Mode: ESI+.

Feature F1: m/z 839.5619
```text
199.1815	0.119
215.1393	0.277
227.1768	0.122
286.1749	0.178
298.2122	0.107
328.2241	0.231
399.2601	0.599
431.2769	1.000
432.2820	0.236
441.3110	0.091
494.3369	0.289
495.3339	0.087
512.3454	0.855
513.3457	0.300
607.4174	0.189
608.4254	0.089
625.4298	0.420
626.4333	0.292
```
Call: Ion formula probably C48H80NaO10+. (p = 0.71). tR 280 s.
Assigned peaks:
215.1393: C13H20NaO+
399.2601: C18H39O9+
441.3110: C30H42NaO+
512.3454: C30H49NaO5+•

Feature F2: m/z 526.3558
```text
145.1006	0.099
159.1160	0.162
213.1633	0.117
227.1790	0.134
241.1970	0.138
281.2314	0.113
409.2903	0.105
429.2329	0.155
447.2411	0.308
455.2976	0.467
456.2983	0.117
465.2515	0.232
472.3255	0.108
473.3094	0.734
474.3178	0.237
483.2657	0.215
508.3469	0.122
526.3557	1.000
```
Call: Ion formula probably C29H52NO5S+. A better scan would help confirm this. (p = 0.76). tR 310 s.
Assigned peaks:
145.1006: C11H13+
159.1160: C12H15+
213.1633: C16H21+
227.1790: C17H23+
241.1970: C15H29S+
409.2903: C28H41S+
455.2976: C29H43O2S+
472.3255: C29H46NO2S+
473.3094: C29H45O3S+
474.3178: C29H46O3S+•
508.3469: C29H50NO4S+
526.3557: C29H52NO5S+ (precursor)
Chance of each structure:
CCSC(=O)C(C)C(=O)CCC(C)C1CCC2C3C(O)CC4CC(O)CCC4(C)C3CC(O)C12C as [M+NH4]+, p=11%
CCC1C(O)C2C3CCC(C(C)CCC(=O)NS(=O)(=O)C(C)C)C3(C)CCC2C2(C)CCC(O)CC12 as [M+H]+, p=7%
none of these, p=82%

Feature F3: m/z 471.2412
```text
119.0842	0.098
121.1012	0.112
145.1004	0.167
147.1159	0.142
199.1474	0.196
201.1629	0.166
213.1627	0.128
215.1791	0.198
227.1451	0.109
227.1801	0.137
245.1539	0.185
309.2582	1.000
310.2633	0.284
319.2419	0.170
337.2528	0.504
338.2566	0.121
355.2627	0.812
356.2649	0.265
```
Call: C24H39O7S+; most likely C24H38O7S as [M+H]+. No structure assigned. Likely class: Steroids and steroid derivatives. (p = 0.84). tR 318 s.
Assigned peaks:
121.1012: C9H13+
145.1004: C11H13+
147.1159: C11H15+
199.1474: C15H19+
201.1629: C15H21+
213.1627: C16H21+
215.1791: C16H23+
227.1451: C13H23OS+
227.1801: C17H23+
245.1539: C16H21O2+
309.2582: C23H33+
Chance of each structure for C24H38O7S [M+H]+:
CC(CCC(=O)O)C1CCC2C3CCC4CC(OS(=O)(=O)O)CCC4(C)C3CC(=O)C12C (in silico), p=13%
none of these, p=87%

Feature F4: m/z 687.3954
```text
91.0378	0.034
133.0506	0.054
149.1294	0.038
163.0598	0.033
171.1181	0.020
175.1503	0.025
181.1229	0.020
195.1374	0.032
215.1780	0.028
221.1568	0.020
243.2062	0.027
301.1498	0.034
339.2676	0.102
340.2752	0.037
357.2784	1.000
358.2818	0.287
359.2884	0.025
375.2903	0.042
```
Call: C35H59O13+; most likely C35H58O13 as [M+H]+. No structure assigned. Likely class: Steroids and steroid derivatives. (p = 0.78). tR 326 s.
Assigned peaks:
339.2676: C24H35O+
357.2784: C24H37O2+
375.2903: C24H39O3+

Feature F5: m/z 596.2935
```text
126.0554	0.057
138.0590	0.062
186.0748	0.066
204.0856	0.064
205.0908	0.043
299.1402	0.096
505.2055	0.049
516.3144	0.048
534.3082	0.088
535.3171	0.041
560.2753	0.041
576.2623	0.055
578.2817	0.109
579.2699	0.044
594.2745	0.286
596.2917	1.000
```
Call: Neutral losses: H2O to 578.2817. Fragments with one fitting formula: 126.0554 C6H8NO2+. Formula: undetermined. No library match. tR 327 s.

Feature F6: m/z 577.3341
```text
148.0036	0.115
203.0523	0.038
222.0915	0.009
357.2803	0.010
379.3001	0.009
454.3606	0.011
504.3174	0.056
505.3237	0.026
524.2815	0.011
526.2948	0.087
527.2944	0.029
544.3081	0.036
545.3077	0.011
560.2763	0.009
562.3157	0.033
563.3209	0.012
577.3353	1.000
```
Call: Ion formula C30H50NaO9+; adduct and structure open. Another ion of the same compound would help confirm this. tR 330 s.

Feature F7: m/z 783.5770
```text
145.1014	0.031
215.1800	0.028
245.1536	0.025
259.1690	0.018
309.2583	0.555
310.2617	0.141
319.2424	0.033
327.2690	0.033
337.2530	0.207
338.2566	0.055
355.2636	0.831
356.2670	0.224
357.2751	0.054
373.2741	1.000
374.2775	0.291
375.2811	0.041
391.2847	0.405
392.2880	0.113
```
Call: [M+H]+ of C48H78O8; a weak lead is CC(CCC(=O)O)C1CCC2C3C(O)CC4CC(OC(=O)CCC(C)C5CCC6C7C(O)CC8CC(O)CCC8(C)C7CC(O)C56C)CCC4(C)C3CCC12C or something close to it. A better scan would help confirm this. (p = 0.50). tR 359 s.
Assigned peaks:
309.2583: C23H33+
337.2530: C24H33O+
355.2636: C24H35O2+
373.2741: C24H37O3+
391.2847: C24H39O4+
Chance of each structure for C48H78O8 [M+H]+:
CC(CCC(=O)O)C1CCC2C3C(O)CC4CC(OC(=O)CCC(C)C5CCC6C7C(O)CC8CC(O)CCC8(C)C7CC(O)C56C)CCC4(C)C3CCC12C, p=27%
CC(CCC(=O)OC1CCC2(C)C(C1)CC(O)C1C2CC(O)C2(C)C(C(C)CCC(=O)O)CCC12)C1CCC2C3CCC4CC(O)CCC4(C)C3CC(O)C12C, p=7%
CC(CCC(=O)OC1CCC2(C)C(C1)CC(O)C1C2CC(O)C2(C)C(C(C)CCC(=O)O)CCC12)C1CCC2C3C(O)CC4CC(O)CCC4(C)C3CCC12C, p=5%
none of these, p=61%

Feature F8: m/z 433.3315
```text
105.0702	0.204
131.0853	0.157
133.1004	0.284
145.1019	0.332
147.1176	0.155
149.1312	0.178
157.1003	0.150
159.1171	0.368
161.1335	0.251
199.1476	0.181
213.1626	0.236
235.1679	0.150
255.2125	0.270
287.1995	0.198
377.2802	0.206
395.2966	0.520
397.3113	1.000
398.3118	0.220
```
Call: Likely trihydroxycholestanoic acid, CC(CCCC(C)C1CCC2C3C(O)CC4CC(O)CCC4(C)C3CC(O)C12C)C(=O)O or a close isomer (C27H46O5, [M+H-H2O]+). Likely class: Steroids and steroid derivatives. (p = 0.79). tR 362 s.
Assigned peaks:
105.0702: C8H9+
131.0853: C10H11+
133.1004: C10H13+
145.1019: C11H13+
149.1312: C11H17+
157.1003: C12H13+
159.1171: C12H15+
199.1476: C15H19+
213.1626: C16H21+
235.1679: C15H23O2+
287.1995: C19H27O2+
397.3113: C27H41O2+
Chance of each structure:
trihydroxycholestanoic acid, CC(CCCC(C)C1CCC2C3C(O)CC4CC(O)CCC4(C)C3CC(O)C12C)C(=O)O as [M+H-H2O]+, p=12%
3beta,7alpha-Dihydroxy-5-cholestenoate, CC(CCCC(C)C1CCC2C3C(O)C=C4CC(O)CCC4(C)C3CCC12C)C(=O)O as [M+H]+, p=4%
3beta,4beta-dihydroxycholest-5-en-26-oate, CC(CCCC(C)C1CCC2C3CC=C4C(O)C(O)CCC4(C)C3CCC12C)C(=O)O as [M+H]+, p=4%
none of these, p=80%

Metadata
Source: Acinonyx jubatus
Instrument: maXis
Preparation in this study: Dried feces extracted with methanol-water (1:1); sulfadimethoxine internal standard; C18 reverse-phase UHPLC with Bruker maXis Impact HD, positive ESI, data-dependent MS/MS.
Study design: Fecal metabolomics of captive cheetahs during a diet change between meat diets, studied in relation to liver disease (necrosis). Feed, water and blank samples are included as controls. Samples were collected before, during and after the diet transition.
Health: healthy
Treatment: original diet (Special Beef)
Material: feces
Method: C18 positive ESI maXis
Data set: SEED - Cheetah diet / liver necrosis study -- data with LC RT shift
